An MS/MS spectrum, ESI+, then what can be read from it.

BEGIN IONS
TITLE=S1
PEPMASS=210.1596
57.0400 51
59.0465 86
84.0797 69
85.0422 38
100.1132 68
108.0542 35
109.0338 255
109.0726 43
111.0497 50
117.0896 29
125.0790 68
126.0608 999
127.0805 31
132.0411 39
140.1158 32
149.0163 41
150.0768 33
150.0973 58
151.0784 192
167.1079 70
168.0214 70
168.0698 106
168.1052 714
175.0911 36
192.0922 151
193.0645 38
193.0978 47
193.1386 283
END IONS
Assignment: Low-mass fragments fit 100.1132 C6H14N+. No formula scored well. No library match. RT 5 s.

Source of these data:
Source: Homo sapiens
Treatment: peak exercise
Method: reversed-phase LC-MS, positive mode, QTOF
Clinical group: scleroderma with PAH
Material: plasma
Data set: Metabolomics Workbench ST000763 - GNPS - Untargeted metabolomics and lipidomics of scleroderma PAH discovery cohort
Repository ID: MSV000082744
